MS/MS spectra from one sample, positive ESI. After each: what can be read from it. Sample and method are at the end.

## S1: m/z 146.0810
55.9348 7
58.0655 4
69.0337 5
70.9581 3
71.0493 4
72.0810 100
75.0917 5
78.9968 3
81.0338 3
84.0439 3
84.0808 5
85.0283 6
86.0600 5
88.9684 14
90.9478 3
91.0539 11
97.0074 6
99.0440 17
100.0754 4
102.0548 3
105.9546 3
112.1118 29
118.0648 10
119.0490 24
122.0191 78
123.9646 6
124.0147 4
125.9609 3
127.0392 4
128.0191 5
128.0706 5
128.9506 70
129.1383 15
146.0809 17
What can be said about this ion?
Mass differences fit C2H2O3 to 72.0810. Tentative composition C6H12NO3+. Possibly formed in the source. Some main peaks are unassigned, so the spectrum may be mixed. It comes off at 0.2 min.

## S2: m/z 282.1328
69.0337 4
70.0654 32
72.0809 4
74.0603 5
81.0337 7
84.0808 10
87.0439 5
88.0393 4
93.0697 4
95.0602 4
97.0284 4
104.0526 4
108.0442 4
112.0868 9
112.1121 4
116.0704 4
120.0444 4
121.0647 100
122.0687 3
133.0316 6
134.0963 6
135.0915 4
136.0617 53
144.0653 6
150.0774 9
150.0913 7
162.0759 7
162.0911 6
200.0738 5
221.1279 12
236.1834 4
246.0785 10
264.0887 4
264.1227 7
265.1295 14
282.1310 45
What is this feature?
The ion is C14H20NO5+. A better scan would help confirm this. It comes off at 0.4 min.
Structure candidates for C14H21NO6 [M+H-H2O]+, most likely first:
  OCC1OC(O)(CNCCc2ccc(O)cc2)C(O)C1O (in silico) 0.04
  O=CC(NCCc1ccccc1O)C(O)C(O)C(O)CO 0.03
  O=C(CNCCc1ccc(O)cc1)C(O)C(O)C(O)CO (in silico) 0.03
  something else 0.90

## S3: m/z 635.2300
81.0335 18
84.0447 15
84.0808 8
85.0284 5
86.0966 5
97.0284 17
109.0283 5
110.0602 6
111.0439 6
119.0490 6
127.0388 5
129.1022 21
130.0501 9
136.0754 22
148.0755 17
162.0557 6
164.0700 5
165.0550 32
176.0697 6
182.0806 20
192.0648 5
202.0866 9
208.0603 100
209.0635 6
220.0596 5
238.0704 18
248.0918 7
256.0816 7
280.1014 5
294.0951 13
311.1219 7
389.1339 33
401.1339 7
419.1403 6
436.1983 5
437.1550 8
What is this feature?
Small ions: 136.0754 C8H10NO+, 130.0501 C5H8NO3+, 129.1022 C6H13N2O+, 111.0439 C6H7O2+, 97.0284 C5H5O2+, 84.0808 C5H10N+, 84.0447 C4H6NO+, 81.0335 C5H5O+. Often a marker: 136.0754 (tyrosine immonium); isomers are possible. No formula scored well. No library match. It comes off at 0.6 min.

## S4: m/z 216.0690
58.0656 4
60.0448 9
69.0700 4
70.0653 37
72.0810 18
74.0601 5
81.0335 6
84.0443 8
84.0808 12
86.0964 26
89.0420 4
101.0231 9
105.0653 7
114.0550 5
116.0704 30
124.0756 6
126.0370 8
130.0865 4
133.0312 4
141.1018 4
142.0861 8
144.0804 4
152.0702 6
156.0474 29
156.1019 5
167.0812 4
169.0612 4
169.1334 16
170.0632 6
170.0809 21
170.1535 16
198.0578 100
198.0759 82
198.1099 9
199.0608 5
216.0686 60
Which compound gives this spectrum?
Mass differences fit H2O to 198.0578, C2H4O2 to 156.0474. Small ions: 170.0809 C8H12NO3+, 116.0704 C5H10NO2+, 101.0231 C4H5O3+, 86.0964 C5H12N+, 84.0808 C5H10N+, 72.0810 C4H10N+, 70.0653 C4H8N+, 60.0448 C2H6NO+. Often a marker: 86.0964 (leucine or isoleucine immonium), 70.0653 (proline immonium); isomers are possible. No formula scored well. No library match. It comes off at 0.7 min.

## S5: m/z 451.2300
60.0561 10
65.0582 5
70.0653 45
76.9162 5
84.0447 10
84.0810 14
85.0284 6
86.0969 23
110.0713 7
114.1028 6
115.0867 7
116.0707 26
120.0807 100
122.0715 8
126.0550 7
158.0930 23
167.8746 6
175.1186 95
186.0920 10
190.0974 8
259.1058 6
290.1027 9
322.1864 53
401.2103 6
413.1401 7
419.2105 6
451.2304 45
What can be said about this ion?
Fragment formulas: 322.1864 C15H24N5O3+, 175.1186 C6H15N4O2+, 158.0930 C6H12N3O2+, 120.0807 C8H10N+, 116.0707 C5H10NO2+, 70.0653 C4H8N+. Likely formula C20H30N6O6 ([M+H]+, ion C20H31N6O6+). It comes off at 0.7 min.
Structure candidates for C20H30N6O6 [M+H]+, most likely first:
  Glu-Phe-Arg, NC(N)=NCCCC(NC(=O)C(Cc1ccccc1)NC(=O)C(N)CCC(=O)O)C(=O)O 0.10
  N=C(N)NCCCC(NC(=O)C(Cc1ccccc1)NC(=O)CCC(N)C(=O)O)C(=O)O (in silico) 0.04
  something else 0.86

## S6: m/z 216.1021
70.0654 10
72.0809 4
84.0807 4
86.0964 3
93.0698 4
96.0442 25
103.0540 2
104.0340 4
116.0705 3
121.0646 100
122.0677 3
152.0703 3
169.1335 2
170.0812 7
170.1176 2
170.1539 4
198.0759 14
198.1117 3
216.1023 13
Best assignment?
Likely formula C13H13NO2 ([M+H]+, ion C13H14NO2+). It comes off at 0.8 min.
Structure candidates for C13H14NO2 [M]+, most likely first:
  Oc1ccc(CC[n+]2cccc(O)c2)cc1 (in silico) 0.19
  something else 0.81

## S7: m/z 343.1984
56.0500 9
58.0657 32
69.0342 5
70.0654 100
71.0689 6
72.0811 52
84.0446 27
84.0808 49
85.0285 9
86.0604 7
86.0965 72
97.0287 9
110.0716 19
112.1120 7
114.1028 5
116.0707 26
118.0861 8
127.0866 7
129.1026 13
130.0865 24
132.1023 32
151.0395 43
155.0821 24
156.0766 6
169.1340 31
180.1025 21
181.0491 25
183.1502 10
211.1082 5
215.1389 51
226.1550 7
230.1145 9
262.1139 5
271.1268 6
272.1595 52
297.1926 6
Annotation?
Small ions: 169.1340 C9H17N2O+, 132.1023 C6H14NO2+, 86.0965 C5H12N+, 84.0808 C5H10N+, 84.0446 C4H6NO+, 72.0811 C4H10N+, 70.0654 C4H8N+, 58.0657 C3H8N+. Often a marker: 86.0965 (leucine or isoleucine immonium), 84.0808 (lysine or pipecolate immonium), 84.0446 (glutamate or glutamine fragment); isomers are possible. No formula scored well. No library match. It comes off at 0.8 min.

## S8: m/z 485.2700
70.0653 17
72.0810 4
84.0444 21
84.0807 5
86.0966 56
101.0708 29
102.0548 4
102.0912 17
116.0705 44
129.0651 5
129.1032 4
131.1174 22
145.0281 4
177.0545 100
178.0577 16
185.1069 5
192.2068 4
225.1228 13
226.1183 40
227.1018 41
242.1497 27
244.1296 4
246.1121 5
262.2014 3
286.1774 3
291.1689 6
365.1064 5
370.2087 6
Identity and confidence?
Small ions: 116.0705 C5H10NO2+, 102.0912 C5H12NO+, 101.0708 C4H9N2O+, 86.0966 C5H12N+, 84.0444 C4H6NO+, 70.0653 C4H8N+. Often a marker: 86.0966 (leucine or isoleucine immonium), 84.0444 (glutamate or glutamine fragment), 70.0653 (proline immonium); isomers are possible. No formula scored well. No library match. It comes off at 0.9 min.

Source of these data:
Source given for the study: C57BL/6N
Mass spectrometer: Q Exactive
Latitude and longitude as deposited: 42.06 N, 87.67 W
Material: control food
Extract: methanol-water (1:1)
Method: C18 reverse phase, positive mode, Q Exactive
Time: pre sleep deprivation
Project: ONR Primary - Stool
Repository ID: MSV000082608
